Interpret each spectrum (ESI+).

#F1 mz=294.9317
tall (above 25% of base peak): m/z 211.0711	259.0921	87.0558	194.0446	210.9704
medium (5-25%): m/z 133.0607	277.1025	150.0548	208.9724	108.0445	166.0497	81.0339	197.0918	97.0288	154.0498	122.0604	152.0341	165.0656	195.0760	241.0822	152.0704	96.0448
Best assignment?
By mass alone: 87.0558 C3H7N2O+, 81.0339 C5H5O+. Formula: undetermined. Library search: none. Retention time: 0.2 min.

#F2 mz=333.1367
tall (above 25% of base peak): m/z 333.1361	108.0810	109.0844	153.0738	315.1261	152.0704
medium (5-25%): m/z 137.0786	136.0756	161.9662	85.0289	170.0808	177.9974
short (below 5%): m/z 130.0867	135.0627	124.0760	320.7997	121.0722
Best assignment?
Best ion formula, uncertain: C14H22NO8+. What was isolated is the M+1 isotope of that ion. Retention time: 0.3 min.

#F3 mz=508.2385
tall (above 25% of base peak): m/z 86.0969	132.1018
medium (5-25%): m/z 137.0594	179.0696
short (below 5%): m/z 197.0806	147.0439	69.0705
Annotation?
Formula candidates: C22H38NO12+ (97% of fragment height). Under C22H38NO12+: fragment formulas: 179.0696 C10H11O3+, 137.0594 C8H9O2+. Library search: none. Retention time: 0.4 min.

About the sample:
Sample origin: Solanum tuberosum
Instrument: Orbitrap
Material: tuber skin (periderm)
Extract: methanol with 1% acetic acid
Keywords: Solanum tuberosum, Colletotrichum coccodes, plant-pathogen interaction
